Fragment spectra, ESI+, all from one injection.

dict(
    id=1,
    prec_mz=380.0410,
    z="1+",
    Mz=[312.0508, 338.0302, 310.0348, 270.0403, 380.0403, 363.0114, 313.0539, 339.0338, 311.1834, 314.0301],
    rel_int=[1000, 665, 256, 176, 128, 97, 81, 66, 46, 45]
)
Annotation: Neutral losses: C2H2O to 338.0302. Formula candidates: C20H14NO3S2+ 0.83. Top candidate: [M+H]+ of C20H13NO3S2. If C20H14NO3S2+: peaks explained: 338.0302 C18H12NO2S2+, 314.0301 C16H12NO2S2+, 310.0348 C17H12NOS2+. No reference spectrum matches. Observed at 195 s.

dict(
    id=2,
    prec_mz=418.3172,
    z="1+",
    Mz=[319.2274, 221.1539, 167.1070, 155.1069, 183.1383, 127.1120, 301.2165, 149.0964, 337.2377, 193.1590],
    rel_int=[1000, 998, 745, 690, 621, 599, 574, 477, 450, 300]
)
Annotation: Formula candidates: C22H44NO6+ 0.75. If C22H44NO6+: main product ions: 337.2377 C20H33O4+, 319.2274 C20H31O3+, 301.2165 C20H29O2+, 221.1539 C14H21O2+, 193.1590 C13H21O+, 183.1383 C11H19O2+, 167.1070 C10H15O2+, 155.1069 C9H15O2+, 149.0964 C10H13O+, 127.1120 C8H15O+. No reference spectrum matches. Observed at 206 s.

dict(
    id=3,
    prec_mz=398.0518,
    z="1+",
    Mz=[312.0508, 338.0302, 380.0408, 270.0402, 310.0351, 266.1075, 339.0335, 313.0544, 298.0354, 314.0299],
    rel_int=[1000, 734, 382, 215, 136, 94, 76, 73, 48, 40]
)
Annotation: Neutral losses: H2O to 380.0408, C2H4O2 to 338.0302, C3H2O3 to 312.0508. Formula candidates: C16H18BrFN3O3+ 0.87. Top candidate: [M+H]+ of C16H17BrFN3O3. If C16H18BrFN3O3+: fragment formulas: 380.0408 C16H16BrFN3O2+, 338.0302 C14H14BrFN3O+, 312.0508 C13H16BrFN3+, 310.0351 C13H14BrFN3+, 298.0354 C12H14BrFN3+, 266.1075 C16H13FN3+. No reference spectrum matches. Observed at 194 s.

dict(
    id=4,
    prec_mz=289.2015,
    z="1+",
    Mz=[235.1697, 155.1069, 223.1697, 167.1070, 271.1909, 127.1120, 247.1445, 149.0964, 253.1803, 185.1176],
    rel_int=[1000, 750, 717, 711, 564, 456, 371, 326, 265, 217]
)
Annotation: Neutral losses: H2O to 271.1909, 2 H2O to 253.1803, 3 H2O to 235.1697. Formula candidates: C15H29O5+ 0.89. Top candidate: [M+H]+ of C15H28O5. If C15H29O5+: fragment formulas: 271.1909 C15H27O4+, 253.1803 C15H25O3+, 235.1697 C15H23O2+, 223.1697 C14H23O2+, 185.1176 C10H17O3+, 155.1069 C9H15O2+, 149.0964 C10H13O+, 127.1120 C8H15O+. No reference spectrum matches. Observed at 198 s.

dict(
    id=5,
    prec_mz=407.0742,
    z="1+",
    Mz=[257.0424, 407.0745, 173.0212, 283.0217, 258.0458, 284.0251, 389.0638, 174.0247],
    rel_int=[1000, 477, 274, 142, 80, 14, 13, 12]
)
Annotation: Ion C20H16NaO8+, likely [M+Na]+ of C20H16O8; structure open. Class: Benzene and substituted derivatives. Observed at 200 s.
Peaks: m/z 173.0212 C8H6NaO3+; m/z 257.0424 C12H10NaO5+; m/z 283.0217 C13H8NaO6+; m/z 407.0745 precursor
Candidates for C20H16O8 [M+Na]+, with the chance of each: SEK 15, Cc1cc(O)cc(O)c1C(=O)c1c(O)cc(O)cc1Cc1cc(O)cc(=O)o1 (0.21); other (0.79)

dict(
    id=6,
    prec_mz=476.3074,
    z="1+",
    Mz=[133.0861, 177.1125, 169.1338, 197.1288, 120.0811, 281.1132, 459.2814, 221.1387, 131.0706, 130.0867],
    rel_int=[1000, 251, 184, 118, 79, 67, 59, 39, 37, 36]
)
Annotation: [M+NH4]+ of C20H42O11; probably decaethylene glycol, OCCOCCOCCOCCOCCOCCOCCOCCOCCOCCO or a near isomer. Observed at 155 s.
Peaks: m/z 133.0861 C6H13O3+; m/z 177.1125 C8H17O4+; m/z 459.2814 C20H43O11+ (loss of NH3)
Candidates for C20H42O11 [M+NH4]+, with the chance of each: decaethylene glycol, OCCOCCOCCOCCOCCOCCOCCOCCOCCOCCO (0.36); other (0.64)

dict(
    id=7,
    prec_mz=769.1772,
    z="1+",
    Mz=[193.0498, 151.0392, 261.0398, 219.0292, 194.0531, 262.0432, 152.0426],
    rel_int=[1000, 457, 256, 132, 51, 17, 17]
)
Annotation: Likely O=C1OCCOC(=O)c2ccc(cc2)C(=O)OCCOC(=O)c2ccc(cc2)C(=O)OCCOC(=O)c2ccc(cc2)C(=O)OCCOC(=O)c2ccc1cc2 (C40H32O16, [M+H]+). Observed at 202 s.
Peaks: m/z 151.0392 C8H7O3+; m/z 193.0498 C10H9O4+; m/z 219.0292 C11H7O5+; m/z 261.0398 C13H9O6+
Candidates for C40H32O16 [M+H]+, with the chance of each: O=C1OCCOC(=O)c2ccc(cc2)C(=O)OCCOC(=O)c2ccc(cc2)C(=O)OCCOC(=O)c2ccc(cc2)C(=O)OCCOC(=O)c2ccc1cc2 (0.70); other (0.30)

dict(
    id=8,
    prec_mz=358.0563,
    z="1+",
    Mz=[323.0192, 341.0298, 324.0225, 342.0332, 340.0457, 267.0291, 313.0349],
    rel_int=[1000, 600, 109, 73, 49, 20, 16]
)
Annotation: Neutral losses: NH3 to 341.0298, H2O + NH3 to 323.0192. Formula candidates: C17H12NO8+ 0.71; C18H16NO3S2+ 0.17. If C17H12NO8+: peaks explained: 341.0298 C17H9O8+, 340.0457 C17H10NO7+. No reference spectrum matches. Observed at 207 s.

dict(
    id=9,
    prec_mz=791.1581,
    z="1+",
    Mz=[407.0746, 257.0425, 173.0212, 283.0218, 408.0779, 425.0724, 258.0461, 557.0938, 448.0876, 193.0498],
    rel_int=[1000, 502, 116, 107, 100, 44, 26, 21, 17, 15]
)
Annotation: Tentative composition C40H32NaO16+. Observed at 202 s.
Peaks: m/z 173.0212 C8H6NaO3+; m/z 257.0425 C12H10NaO5+; m/z 283.0218 C13H8NaO6+; m/z 425.0724 C18H17O12+

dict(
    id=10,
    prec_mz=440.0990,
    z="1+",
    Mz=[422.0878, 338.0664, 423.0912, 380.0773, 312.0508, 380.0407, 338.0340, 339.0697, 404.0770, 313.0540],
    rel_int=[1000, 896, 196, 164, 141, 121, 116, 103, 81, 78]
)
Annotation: Neutral losses: H2O to 422.0878, C2H4O2 to 380.0773. No formula scored well. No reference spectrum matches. Observed at 197 s.

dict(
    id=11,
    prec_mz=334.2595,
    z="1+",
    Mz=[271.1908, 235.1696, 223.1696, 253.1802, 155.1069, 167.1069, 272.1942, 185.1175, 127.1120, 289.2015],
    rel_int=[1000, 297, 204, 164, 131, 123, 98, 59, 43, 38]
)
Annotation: Ion C17H36NO5+, likely [M+NH4]+ of C17H32O5; structure open. Observed at 198 s.
Peaks: m/z 127.1120 C8H15O+; m/z 155.1069 C9H15O2+; m/z 167.1069 C10H15O2+; m/z 223.1696 C14H23O2+; m/z 235.1696 C15H23O2+ (loss of C2H13NO3); m/z 253.1802 C15H25O3+ (loss of C2H11NO2); m/z 271.1908 C15H27O4+ (loss of C2H9NO)

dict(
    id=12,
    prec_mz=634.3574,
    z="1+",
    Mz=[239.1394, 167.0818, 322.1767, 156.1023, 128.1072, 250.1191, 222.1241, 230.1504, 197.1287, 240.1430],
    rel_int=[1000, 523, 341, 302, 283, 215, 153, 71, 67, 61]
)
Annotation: Small ions: 156.1023 C8H14NO2+, 128.1072 C7H14NO+. No formula scored well. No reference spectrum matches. Observed at 168 s.

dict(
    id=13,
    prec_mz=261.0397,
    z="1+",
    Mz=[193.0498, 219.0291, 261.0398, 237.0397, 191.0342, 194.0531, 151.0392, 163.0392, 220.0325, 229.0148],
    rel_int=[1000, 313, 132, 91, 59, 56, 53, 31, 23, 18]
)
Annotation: Neutral losses: C2H2O to 219.0291. Formula candidates: C13H9O6+ 0.89. Top candidate: [M+H]+ of C13H8O6. If C13H9O6+: peaks explained: 219.0291 C11H7O5+, 191.0342 C10H7O4+. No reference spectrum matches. Observed at 201 s.

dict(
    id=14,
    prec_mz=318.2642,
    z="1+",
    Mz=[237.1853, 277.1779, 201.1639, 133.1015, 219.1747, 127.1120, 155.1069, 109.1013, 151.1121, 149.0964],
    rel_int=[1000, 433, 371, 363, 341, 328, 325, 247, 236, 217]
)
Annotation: Ion C17H36NO4+, likely [M+NH4]+ of C17H32O4; structure open. Observed at 203 s.
Peaks: m/z 109.1013 C8H13+; m/z 127.1120 C8H15O+; m/z 133.1015 C10H13+; m/z 149.0964 C10H13O+; m/z 151.1121 C10H15O+; m/z 155.1069 C9H15O2+; m/z 201.1639 C15H21+; m/z 219.1747 C15H23O+ (loss of C2H13NO3); m/z 237.1853 C15H25O2+ (loss of C2H11NO2)

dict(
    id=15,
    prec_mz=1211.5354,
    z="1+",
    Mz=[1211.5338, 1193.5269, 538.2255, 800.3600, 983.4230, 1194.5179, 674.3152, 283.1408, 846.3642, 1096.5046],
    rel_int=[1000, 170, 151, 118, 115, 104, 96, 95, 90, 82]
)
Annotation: Neutral losses: H2O to 1193.5269. No formula scored well. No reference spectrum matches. Observed at 169 s.

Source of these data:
Source: Streptomyces sp.
MS platform: Q Exactive
Study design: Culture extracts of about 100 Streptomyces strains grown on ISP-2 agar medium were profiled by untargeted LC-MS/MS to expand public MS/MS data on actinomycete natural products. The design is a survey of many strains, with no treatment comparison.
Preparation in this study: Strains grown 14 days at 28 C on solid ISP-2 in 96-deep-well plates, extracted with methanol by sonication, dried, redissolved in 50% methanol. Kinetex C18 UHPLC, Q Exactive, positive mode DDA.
Time: 14 days
Extract: methanol
Method: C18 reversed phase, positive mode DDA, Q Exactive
Material: culture extract
Medium: ISP-2 agar
Study: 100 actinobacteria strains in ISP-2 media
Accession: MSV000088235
